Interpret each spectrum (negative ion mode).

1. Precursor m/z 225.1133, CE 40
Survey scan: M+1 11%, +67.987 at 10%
strong (>30%): 59.0132 [C2H3O2-] 225.1133 [C12H17O4- precursor]
medium (5-30%): 88.9877 [C2HO4-] 89.0243 [C3H5O3-]
Call: C12H17O4-; most likely C12H18O4 as [M-H]-. No structure assigned. tR 8.4 min.
Candidates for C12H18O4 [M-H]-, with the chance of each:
0.14 12-hydroxyjasmonic acid, O=C(O)CC1CCC(=O)C1CC=CCCO
0.04 4'-hydroxyjasmonic acid, CC(O)C=CCC1C(=O)CCC1CC(=O)O
0.82 other

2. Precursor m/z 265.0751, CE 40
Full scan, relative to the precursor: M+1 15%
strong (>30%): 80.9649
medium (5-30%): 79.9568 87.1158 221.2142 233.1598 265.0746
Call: Ranked ion formulas (unconfirmed): C10H17O6S- 0.24. tR 8.4 min.

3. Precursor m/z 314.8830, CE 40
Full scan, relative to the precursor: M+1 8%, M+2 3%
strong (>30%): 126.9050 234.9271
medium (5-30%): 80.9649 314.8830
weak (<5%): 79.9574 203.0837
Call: Reads as inorganic or metal-containing ion. tR 8.5 min.

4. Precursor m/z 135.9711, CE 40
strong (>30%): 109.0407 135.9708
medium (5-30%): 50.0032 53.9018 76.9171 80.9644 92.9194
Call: Tentative composition C2H2NO4S-. A better scan would help confirm this. tR 8.5 min.

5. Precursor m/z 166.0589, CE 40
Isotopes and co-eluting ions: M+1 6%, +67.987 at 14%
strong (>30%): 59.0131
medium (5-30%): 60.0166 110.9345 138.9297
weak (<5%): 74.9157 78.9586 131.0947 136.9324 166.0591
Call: Composition C9H9O3-; not identified further. The selected precursor is its M+1 isotope peak. tR 8.5 min.

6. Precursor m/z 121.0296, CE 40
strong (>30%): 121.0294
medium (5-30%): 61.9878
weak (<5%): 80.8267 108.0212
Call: Composition C7H5O2-; not identified further. A better scan would help confirm this. tR 8.5 min.

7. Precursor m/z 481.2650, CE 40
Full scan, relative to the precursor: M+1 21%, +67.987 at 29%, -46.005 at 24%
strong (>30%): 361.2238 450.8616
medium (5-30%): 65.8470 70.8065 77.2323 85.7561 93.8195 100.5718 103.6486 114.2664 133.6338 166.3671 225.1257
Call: Tentative composition C22H41O11-. Some main peaks are unassigned, so the spectrum may be mixed. tR 8.5 min.

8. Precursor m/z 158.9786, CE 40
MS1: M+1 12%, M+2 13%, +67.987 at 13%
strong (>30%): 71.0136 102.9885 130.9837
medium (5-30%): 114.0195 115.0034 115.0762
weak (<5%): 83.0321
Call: Likely magnesium adduct ion: MgC3H3O6-. A better scan would help confirm this. tR 8.5 min.

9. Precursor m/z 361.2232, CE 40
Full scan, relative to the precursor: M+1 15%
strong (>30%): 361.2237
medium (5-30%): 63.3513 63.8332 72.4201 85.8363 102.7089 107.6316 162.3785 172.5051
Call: Composition C18H33O7-; not identified further. A better scan would help confirm this. Some main peaks are unassigned, so the spectrum may be mixed. tR 8.6 min.

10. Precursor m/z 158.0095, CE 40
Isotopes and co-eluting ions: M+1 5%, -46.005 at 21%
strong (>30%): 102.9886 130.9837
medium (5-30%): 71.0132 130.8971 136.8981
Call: Composition C5H4NO5-; not identified further. A better scan would help confirm this. Some main peaks are unassigned, so the spectrum may be mixed. tR 8.6 min.

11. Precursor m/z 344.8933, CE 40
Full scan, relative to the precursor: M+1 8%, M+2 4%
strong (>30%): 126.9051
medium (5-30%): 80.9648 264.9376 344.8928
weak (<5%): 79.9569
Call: Reads as inorganic or metal-containing ion. tR 8.6 min.

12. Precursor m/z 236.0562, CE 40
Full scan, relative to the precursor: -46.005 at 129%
strong (>30%): 147.0467 164.0720 [C9H10NO2- (C2O3 lost)]
medium (5-30%): 71.0964 138.8342
Call: Tentative composition C11H10NO5-. tR 8.6 min.

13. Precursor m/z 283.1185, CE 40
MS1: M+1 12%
strong (>30%): 177.1289 [C12H17O-]
medium (5-30%): 69.4975 70.4670 77.7328 138.9134 221.1180 [C13H17O3- (CH2O3 lost)]
Call: Tentative composition C14H19O6-. tR 8.6 min.

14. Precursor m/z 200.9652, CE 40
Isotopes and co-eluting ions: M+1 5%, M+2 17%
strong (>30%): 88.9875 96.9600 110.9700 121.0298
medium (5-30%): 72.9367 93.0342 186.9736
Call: Reads as inorganic or metal-containing ion. tR 8.6 min.

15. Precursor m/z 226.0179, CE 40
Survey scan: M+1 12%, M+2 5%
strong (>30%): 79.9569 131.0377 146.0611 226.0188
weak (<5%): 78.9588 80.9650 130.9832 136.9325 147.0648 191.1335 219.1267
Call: Likely calcium adduct ion: CaC11H8NO2-. tR 8.7 min.

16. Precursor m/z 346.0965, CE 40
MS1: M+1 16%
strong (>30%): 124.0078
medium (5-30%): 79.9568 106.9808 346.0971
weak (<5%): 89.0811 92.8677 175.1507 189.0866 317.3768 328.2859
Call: Ranked ion formulas (unconfirmed): C14H20NO7S- 0.40. tR 8.7 min.

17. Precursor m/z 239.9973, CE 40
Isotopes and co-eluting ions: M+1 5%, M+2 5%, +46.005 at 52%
strong (>30%): 160.0406 [C9H6NO2- (SO3 lost)]
medium (5-30%): 50.0753 93.9400 127.0762 132.0459 [C8H6NO-] 140.0023 150.9165 239.9980 [C9H6NO5S- precursor]
Call: Tentative composition C9H6NO5S-. tR 8.7 min.

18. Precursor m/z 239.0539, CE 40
strong (>30%): 127.0768 [C7H11O2-]
medium (5-30%): 76.0297 102.9567 171.0669 [C8H11O4- (CHNaO2 lost)] 193.0855 195.8210
Call: C9H12NaO6-; most likely C8H12O4 as [M-H+HCOONa]-. No structure assigned. This ion alone may not settle the call. The spectrum may be mixed. tR 8.7 min.

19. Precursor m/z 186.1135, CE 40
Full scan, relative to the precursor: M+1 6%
strong (>30%): 107.0501 [C7H7O- (C2H9NO2 lost)] 130.0879 [C6H12NO2- (C3H4O lost)]
medium (5-30%): 71.0495 [C4H7O-] 77.9380 94.0190 186.1125 [C9H16NO3- precursor]
Call: C9H16NO3-; most likely C9H17NO3 as [M-H]-. No structure assigned. Likely class: Carboxylic acids and derivatives. tR 8.8 min.

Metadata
Organism: Canis lupus familiaris
Acquired on: Thermo Q Exactive Orbitrap
Material: serum
Sample: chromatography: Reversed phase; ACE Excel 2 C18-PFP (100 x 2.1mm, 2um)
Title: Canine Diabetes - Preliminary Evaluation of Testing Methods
